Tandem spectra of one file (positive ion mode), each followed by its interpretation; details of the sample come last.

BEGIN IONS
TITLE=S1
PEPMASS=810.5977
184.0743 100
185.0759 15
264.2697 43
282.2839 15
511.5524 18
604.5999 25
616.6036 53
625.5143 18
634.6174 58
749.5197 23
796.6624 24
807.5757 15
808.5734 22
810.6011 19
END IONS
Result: C46H85NO8P+; most likely C46H84NO8P as [M+H]+. No structure assigned. Class: Glycerophospholipids. Estimated probability 0.74. tR 12.0 min.
Assigned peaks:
  810.6011 = precursor
  616.6036 = C41H78NO2+
  604.5999 = C40H78NO2+
  264.2697 = C18H34N+

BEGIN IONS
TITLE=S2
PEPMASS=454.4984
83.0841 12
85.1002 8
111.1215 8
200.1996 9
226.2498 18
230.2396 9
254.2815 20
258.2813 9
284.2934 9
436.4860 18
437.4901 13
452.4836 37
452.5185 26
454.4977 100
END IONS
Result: Ion formula probably C30H64NO+. tR 12.0 min.

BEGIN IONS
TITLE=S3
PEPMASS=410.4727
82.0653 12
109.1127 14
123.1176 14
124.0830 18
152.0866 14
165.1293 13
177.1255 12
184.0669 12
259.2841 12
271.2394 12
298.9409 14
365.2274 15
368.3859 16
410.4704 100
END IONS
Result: Ion formula probably C28H60N+. This scan alone may not settle the call. Much of the strong signal is not assigned to this ion. tR 12.0 min.

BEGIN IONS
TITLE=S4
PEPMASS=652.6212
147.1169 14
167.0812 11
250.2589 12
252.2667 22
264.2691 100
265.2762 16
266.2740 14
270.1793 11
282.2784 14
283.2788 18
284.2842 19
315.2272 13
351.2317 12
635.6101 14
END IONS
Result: Likely the lipid Cer 41:1;O3 (C41H81NO4, [M+H]+). Estimated probability 0.74. tR 12.2 min.
Assigned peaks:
  282.2784 = C18H36NO+
  264.2691 = C18H34N+
  252.2667 = C17H34N+
  147.1169 = C11H15+

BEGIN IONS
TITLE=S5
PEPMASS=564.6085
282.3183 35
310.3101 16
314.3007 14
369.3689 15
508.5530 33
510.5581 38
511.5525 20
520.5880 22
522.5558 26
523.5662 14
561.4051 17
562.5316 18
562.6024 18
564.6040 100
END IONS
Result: Ion formula probably C38H78NO+. tR 12.3 min.

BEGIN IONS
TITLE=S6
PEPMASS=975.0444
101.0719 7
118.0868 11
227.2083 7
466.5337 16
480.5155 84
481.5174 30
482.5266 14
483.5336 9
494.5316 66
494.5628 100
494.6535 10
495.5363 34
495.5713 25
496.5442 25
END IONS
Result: By mass alone: 118.0868 C5H12NO2+, 101.0719 C4H9N2O+. tR 12.3 min.

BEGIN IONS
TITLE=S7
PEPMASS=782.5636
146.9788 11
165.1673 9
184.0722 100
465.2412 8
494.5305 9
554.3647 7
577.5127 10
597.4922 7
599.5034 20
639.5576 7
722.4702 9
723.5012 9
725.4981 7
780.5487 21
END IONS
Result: Ion formula probably C44H81NO8P+. This scan alone may not settle the call. Estimated probability 0.67. tR 12.4 min.
Assigned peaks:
  599.5034 = C39H67O4+
  494.5305 = C33H68NO+

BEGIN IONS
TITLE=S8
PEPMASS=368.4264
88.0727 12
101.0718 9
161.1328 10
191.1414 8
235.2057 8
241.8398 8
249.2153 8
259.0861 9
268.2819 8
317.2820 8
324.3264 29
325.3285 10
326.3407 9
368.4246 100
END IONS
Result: Ion formula probably C25H54N+. This scan alone may not settle the call. tR 12.4 min.

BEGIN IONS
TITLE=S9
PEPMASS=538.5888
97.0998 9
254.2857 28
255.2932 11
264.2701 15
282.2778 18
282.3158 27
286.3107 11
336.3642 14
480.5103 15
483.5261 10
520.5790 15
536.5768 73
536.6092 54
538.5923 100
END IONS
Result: Ion formula probably C36H76NO+. This scan alone may not settle the call. tR 12.6 min.

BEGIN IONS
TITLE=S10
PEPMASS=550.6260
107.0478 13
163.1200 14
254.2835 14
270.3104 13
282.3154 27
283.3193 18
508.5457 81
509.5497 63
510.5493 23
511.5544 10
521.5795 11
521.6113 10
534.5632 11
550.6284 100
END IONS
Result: Ion formula probably C38H80N+. This scan alone may not settle the call. Much of the strong signal is not assigned to this ion. tR 12.7 min.

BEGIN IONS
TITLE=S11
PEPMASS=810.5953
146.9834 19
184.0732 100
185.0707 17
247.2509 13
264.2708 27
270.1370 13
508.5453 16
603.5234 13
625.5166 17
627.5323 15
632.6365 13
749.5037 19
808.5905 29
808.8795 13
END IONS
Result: Ion formula probably C46H85NO8P+. This scan alone may not settle the call. tR 12.7 min.

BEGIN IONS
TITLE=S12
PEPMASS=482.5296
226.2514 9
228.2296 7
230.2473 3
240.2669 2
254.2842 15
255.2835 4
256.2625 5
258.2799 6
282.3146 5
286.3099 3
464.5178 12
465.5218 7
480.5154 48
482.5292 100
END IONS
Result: C32H68NO+; most likely C32H67NO as [M+H]+. No structure assigned. tR 12.8 min.

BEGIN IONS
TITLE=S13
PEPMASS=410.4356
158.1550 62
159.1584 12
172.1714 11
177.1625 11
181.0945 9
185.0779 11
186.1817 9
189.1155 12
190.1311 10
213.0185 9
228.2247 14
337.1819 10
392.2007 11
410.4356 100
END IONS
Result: Ion formula probably C27H56NO+. tR 12.8 min.

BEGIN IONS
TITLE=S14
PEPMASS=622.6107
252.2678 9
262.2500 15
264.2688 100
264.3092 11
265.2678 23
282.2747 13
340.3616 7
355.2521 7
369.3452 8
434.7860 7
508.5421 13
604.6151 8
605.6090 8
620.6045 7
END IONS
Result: Likely the lipid Cer 40:1;O2 (C40H79NO3, [M+H]+). Estimated probability 0.74. tR 12.8 min.
Assigned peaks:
  508.5421 = C34H70NO+
  264.2688 = C18H34N+
  252.2678 = C17H34N+

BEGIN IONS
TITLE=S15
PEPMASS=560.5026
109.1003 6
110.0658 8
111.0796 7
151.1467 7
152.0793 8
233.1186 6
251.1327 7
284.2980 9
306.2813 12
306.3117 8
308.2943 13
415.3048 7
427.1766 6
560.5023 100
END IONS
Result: The ion is C34H67NNaO3+. This ion alone may not settle the call. tR 12.9 min.

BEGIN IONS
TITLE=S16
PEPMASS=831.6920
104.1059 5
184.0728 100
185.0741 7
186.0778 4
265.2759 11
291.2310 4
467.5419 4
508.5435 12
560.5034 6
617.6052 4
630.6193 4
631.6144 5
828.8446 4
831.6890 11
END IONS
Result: Likely the lipid SM 42:1;O3 (C47H95N2O7P, [M+H]+). Estimated probability 0.74. tR 13.0 min.
Assigned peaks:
  831.6890 = precursor
  630.6193 = C42H80NO2+
  508.5435 = C34H70NO+
  104.1059 = C5H14NO+

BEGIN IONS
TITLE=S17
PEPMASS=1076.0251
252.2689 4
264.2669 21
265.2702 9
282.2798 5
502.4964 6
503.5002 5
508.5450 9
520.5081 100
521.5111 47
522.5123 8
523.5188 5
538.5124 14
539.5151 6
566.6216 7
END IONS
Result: The ion is C68H135N2O6+. Much of the strong signal is not assigned to this ion. tR 13.0 min.

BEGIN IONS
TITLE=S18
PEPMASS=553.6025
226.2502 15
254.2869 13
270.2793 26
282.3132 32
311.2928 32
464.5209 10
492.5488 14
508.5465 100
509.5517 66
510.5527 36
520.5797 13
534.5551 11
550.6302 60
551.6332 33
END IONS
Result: Neutral losses: C2H7N to 508.5465. tR 13.0 min.

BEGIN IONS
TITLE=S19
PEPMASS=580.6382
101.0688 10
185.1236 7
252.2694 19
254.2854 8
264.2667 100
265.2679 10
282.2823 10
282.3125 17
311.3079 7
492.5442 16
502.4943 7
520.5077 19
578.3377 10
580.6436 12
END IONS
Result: Ion formula probably C39H82NO+. This scan alone may not settle the call. tR 13.1 min.

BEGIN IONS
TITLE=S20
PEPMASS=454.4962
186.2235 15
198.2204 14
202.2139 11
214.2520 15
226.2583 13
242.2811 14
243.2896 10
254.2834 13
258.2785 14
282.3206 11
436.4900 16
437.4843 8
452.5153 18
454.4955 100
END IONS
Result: Ion formula probably C30H64NO+. This scan alone may not settle the call. tR 13.1 min.

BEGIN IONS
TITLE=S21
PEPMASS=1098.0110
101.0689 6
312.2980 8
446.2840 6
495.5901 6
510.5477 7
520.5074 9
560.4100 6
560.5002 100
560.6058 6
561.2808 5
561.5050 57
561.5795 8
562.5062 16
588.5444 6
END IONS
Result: Ion formula probably C68H134N2NaO6+. This ion alone may not settle the call. Much of the strong signal is not assigned to this ion. tR 13.1 min.

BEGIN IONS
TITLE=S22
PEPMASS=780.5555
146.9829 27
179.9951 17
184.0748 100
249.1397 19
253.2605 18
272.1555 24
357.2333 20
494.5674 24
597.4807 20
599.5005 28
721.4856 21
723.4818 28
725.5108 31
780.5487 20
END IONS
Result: Likely the lipid PC 36:5 (C44H78NO8P, [M+H]+). Estimated probability 0.74. tR 13.1 min.
Assigned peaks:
  780.5487 = precursor
  725.5108 = C41H74O8P+
  723.4818 = C40H70NO8P+•
  599.5005 = C39H67O4+
  494.5674 = C34H72N+
  146.9829 = C4H4O4P+

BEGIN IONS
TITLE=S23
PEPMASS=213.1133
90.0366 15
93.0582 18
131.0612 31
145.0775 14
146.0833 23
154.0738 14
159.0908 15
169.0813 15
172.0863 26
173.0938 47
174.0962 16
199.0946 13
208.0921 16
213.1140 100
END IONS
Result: Ion formula probably C12H13N4+. tR 13.2 min.

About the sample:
Source given for the study: Pseudomonas aeruginosa group
Mass spectrometer: maXis
This injection: setting: pH 8.5; material: sputum culture in artificial CF medium
Study: WinCF pH Experiments
MassIVE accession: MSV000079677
